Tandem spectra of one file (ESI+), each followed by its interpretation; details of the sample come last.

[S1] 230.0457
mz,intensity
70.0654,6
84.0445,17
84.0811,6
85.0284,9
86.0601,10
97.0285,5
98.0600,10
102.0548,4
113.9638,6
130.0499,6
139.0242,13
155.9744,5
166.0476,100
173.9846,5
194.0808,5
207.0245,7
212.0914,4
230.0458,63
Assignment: C7H13NNaO4S+; most likely C7H13NO4S as [M+Na]+. No structure assigned. Class: Carboxylic acids and derivatives. A better scan would help confirm this. Estimated probability 0.92. Observed at 203 s.
Peak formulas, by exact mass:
m/z 230.0458 C7H13NNaO4S+ (precursor)
m/z 166.0476 C6H9NNaO3+ (loss of CH4OS)
m/z 130.0499 C5H8NO3+ (loss of C2H5NaOS)
m/z 113.9638 C3NO2S+ (loss of C4H13NaO2)
m/z 102.0548 C4H8NO2+ (loss of C3H5NaO2S)
m/z 98.0600 C5H8NO+ (loss of C2H5NaO3S)
m/z 97.0285 C5H5O2+ (loss of C2H8NNaO2S)
m/z 86.0601 C4H8NO+ (loss of C3H5NaO3S)
m/z 85.0284 C4H5O2+ (loss of C3H8NNaO2S)
m/z 84.0811 C5H10N+ (loss of C2H3NaO4S)
m/z 84.0445 C4H6NO+ (loss of C3H7NaO3S)
m/z 70.0654 C4H8N+ (loss of C3H5NaO4S)
Possible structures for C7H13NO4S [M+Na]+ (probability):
N-Acetylmethionine sulfoxide, CC(=O)NC(CCS(C)=O)C(=O)O (0.40)
other (0.60)

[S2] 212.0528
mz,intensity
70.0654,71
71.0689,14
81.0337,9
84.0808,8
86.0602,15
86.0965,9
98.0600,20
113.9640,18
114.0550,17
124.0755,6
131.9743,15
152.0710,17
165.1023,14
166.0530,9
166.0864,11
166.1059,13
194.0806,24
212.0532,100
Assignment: Ion formula C7H11NNaO5+; adduct and structure open. Another ion of the same compound would help confirm this. Observed at 226 s.

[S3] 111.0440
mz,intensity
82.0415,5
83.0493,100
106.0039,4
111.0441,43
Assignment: C6H7O2+; most likely C6H6O2 as [M+H]+. No structure assigned. Estimated probability 0.82. Observed at 238 s.
Peak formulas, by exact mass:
m/z 111.0441 C6H7O2+ (precursor)
m/z 83.0493 C5H7O+ (loss of CO)
Possible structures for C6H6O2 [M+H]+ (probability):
Hydroquinone, Oc1ccc(O)cc1 (0.09)
Resorcinol, Oc1cccc(O)c1 (0.06)
Catechol, Oc1ccccc1O (0.06)
5-Methylfurfural, Cc1ccc(C=O)o1 (0.04)
other (0.75)

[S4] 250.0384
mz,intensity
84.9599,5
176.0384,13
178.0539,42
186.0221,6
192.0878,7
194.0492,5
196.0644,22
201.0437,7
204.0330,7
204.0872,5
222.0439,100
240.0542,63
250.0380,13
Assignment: Likely calcium adduct ion: CaC10H12NO4+. Estimated probability 0.94. Observed at 239 s.

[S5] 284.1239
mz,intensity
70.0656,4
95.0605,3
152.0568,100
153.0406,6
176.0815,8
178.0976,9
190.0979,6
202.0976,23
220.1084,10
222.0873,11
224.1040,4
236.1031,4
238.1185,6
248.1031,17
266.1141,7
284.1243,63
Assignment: Ion formula C12H18N3O5+; adduct and structure open. A better scan would help confirm this. Observed at 239 s.

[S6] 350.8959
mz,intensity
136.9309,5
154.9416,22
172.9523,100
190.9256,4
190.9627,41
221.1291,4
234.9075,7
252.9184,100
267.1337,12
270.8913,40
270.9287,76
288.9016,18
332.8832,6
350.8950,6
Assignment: Likely inorganic or metal-containing ion. Estimated probability 0.80. Observed at 252 s.

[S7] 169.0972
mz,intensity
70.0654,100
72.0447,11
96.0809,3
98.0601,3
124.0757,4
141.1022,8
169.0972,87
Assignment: [M+H]+ of C8H12N2O2, probably Cyclo(-Ala-Pro), CC1N=C(O)C2CCCN2C1=O. Class: Carboxylic acids and derivatives. Estimated probability 0.71. Observed at 273 s.
Peak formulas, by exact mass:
m/z 169.0972 C8H13N2O2+ (precursor)
m/z 141.1022 C7H13N2O+ (loss of CO)
m/z 72.0447 C3H6NO+ (loss of C5H7NO)
m/z 70.0654 C4H8N+ pyrrolinium (proline/pyrrolidine immonium)
Possible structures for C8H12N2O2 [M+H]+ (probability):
Cyclo(-Ala-Pro), CC1N=C(O)C2CCCN2C1=O (0.71)
other (0.29)

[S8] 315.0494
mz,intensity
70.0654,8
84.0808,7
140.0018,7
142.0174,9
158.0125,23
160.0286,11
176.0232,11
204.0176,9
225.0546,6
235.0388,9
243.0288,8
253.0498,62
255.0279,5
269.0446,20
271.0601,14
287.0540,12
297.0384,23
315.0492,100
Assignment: Likely metal adduct ion. Estimated probability 0.56. Observed at 281 s.

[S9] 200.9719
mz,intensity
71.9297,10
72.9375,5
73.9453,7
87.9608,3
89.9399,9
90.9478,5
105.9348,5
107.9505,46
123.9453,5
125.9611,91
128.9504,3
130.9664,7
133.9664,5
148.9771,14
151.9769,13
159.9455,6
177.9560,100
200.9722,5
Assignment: Likely inorganic or metal-containing ion. Estimated probability 0.80. Observed at 306 s.

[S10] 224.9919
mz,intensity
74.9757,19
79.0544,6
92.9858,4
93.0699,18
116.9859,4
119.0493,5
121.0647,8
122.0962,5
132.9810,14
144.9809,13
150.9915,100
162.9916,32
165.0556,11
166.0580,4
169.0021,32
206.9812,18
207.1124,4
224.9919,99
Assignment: Likely calcium adduct ion: CaC4H9O8+. Estimated probability 0.57. Observed at 306 s.

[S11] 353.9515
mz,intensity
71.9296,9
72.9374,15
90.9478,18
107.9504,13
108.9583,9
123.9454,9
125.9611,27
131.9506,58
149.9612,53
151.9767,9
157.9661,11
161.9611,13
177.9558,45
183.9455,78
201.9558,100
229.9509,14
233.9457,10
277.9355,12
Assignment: Likely inorganic or metal-containing ion. Estimated probability 0.80. Observed at 307 s.

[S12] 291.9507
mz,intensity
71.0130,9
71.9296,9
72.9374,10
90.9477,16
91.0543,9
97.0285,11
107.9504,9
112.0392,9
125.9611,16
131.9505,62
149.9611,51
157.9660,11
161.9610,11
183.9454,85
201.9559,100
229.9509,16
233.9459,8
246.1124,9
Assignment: Likely inorganic or metal-containing ion. Estimated probability 0.80. Observed at 308 s.

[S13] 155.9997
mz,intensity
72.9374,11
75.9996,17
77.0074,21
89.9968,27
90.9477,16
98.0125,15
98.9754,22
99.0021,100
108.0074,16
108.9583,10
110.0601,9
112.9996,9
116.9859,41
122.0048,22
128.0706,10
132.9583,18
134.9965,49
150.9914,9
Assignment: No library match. Formula: undetermined. Observed at 309 s.

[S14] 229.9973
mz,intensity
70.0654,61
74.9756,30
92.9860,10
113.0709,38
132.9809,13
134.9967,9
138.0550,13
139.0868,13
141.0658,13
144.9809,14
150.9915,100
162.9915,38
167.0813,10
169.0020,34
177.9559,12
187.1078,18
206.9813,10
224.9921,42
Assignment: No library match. Formula: undetermined. Observed at 312 s.

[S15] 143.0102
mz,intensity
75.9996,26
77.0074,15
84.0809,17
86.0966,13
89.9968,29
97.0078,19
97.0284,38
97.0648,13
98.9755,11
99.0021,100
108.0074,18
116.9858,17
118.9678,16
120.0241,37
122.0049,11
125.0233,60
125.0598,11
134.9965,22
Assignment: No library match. Formula: undetermined. Observed at 313 s.

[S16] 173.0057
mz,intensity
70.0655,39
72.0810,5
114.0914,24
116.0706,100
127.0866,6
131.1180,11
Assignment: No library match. Formula: undetermined. Observed at 314 s.

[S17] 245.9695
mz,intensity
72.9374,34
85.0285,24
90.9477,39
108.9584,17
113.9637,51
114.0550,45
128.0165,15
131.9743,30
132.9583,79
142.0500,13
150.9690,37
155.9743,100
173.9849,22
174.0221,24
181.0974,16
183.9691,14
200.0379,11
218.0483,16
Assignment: Likely inorganic or metal-containing ion. Estimated probability 0.80. Observed at 316 s.

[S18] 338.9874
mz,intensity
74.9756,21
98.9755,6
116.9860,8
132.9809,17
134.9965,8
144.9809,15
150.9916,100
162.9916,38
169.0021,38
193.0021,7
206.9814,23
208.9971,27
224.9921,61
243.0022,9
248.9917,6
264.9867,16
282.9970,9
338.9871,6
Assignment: Likely metal adduct ion. Estimated probability 0.92. Observed at 317 s.

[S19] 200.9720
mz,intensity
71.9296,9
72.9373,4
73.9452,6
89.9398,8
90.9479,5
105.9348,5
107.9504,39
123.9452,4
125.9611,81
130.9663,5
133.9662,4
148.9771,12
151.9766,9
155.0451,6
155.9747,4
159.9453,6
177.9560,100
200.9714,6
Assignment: Likely inorganic or metal-containing ion. Estimated probability 0.80. Observed at 327 s.

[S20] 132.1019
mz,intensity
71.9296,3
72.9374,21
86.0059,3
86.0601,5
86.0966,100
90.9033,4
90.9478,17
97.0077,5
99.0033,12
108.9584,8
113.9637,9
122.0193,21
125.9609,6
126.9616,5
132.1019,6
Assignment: Tentatively Leucine, CC(C)CC(N)C(=O)O or a related isomer (C6H13NO2, [M+H]+). Class: Carboxylic acids and derivatives. Estimated probability 0.66. Observed at 332 s.
Peak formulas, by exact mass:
m/z 132.1019 C6H14NO2+ (precursor)
m/z 86.0966 C5H12N+ (loss of CH2O2)
m/z 86.0601 C4H8NO+ (loss of C2H6O)
Possible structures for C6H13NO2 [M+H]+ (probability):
Leucine, CC(C)CC(N)C(=O)O (0.66)
Isoleucine, CCC(C)C(N)C(=O)O (0.06)
other (0.28)

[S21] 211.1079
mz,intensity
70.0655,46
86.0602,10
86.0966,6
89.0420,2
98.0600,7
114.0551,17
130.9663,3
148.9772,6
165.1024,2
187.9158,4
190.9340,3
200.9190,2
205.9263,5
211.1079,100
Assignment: Tentatively Cyclic-Pro-hyp, O=C1C2CC(O)CN2C(=O)C2CCCN12 or a related isomer (C10H14N2O3, [M+H]+). Class: Carboxylic acids and derivatives. Estimated probability 0.52. Observed at 345 s.
Peak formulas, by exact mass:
m/z 211.1079 C10H15N2O3+ (precursor)
m/z 165.1024 C9H13N2O+ (loss of CH2O2)
m/z 114.0551 C5H8NO2+ (loss of C5H7NO)
m/z 98.0600 C5H8NO+ (loss of C5H7NO2)
m/z 86.0966 C5H12N+ (loss of C5H3NO3)
m/z 86.0602 C4H8NO+ (loss of C6H7NO2)
m/z 70.0655 C4H8N+ (loss of C6H7NO3)
Possible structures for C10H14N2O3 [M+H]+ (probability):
Cyclic-Pro-hyp, O=C1C2CC(O)CN2C(=O)C2CCCN12 (0.52)
C=CCC1C(=O)N2CCCC2C(=O)N1O (0.06)
other (0.42)

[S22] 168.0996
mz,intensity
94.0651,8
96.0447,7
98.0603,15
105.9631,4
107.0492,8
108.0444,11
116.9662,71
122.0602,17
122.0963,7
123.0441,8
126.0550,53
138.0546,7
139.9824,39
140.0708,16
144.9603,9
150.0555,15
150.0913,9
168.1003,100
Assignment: Ion formula C7H15NNaO2+; adduct and structure open. Another ion of the same compound would help confirm this. Much of the strong signal is not assigned to this ion. Observed at 346 s.

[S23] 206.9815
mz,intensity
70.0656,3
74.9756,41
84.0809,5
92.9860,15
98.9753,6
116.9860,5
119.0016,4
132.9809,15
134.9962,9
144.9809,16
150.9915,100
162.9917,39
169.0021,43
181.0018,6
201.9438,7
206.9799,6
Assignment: Likely calcium adduct ion: CaC4H7O7+. Estimated probability 0.95. Observed at 354 s.

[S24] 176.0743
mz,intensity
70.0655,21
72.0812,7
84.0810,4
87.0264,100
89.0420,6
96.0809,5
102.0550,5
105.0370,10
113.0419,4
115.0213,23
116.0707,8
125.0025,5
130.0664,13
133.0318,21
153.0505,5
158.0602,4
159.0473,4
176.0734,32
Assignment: Tentatively 2,5,5-trimethylthiazolidine-4-carboxylic acid, CC1NC(C(=O)O)C(C)(C)S1 (C7H13NO2S, [M+H]+). Class: Carboxylic acids and derivatives. Estimated probability 0.66. Observed at 359 s.
Peak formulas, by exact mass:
m/z 176.0734 C7H14NO2S+ (precursor)
m/z 133.0318 C5H9O2S+ (loss of C2H5N)
m/z 116.0707 C5H10NO2+ (loss of C2H4S)
m/z 115.0213 C5H7OS+ (loss of C2H7NO)
m/z 113.0419 C6H9S+ (loss of CH5NO2)
m/z 105.0370 C4H9OS+ (loss of C3H5NO)
m/z 102.0550 C4H8NO2+ (loss of C3H6S)
m/z 96.0809 C6H10N+ (loss of CH4O2S)
m/z 89.0420 C4H9S+ (loss of C3H5NO2)
m/z 87.0264 C4H7S+ (loss of C3H7NO2)
m/z 84.0810 C5H10N+ (loss of C2H4O2S)
m/z 72.0812 C4H10N+ (loss of C3H4O2S)
m/z 70.0655 C4H8N+ (loss of C3H6O2S)
Possible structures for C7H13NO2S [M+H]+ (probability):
2,5,5-trimethylthiazolidine-4-carboxylic acid, CC1NC(C(=O)O)C(C)(C)S1 (0.66)
5,6-dimethylthiomorpholine-3-carboxylic acid, CC1NC(C(=O)O)CSC1C (0.04)
other (0.30)

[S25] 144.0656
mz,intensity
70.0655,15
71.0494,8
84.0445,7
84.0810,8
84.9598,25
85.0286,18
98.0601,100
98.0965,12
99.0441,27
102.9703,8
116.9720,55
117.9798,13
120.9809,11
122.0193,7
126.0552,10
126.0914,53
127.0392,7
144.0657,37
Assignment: Ion formula C6H10NO3+; adduct and structure open. Observed at 360 s.

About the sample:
Organism or sample type: Penicillium
MS platform: Q Exactive
Extract: methanol-water (1:1)
Material: fungal Filtrate
Method: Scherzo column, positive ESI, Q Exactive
Title: Tomato Endophyte Positive Mode
Tags: Tomato, Endophyte
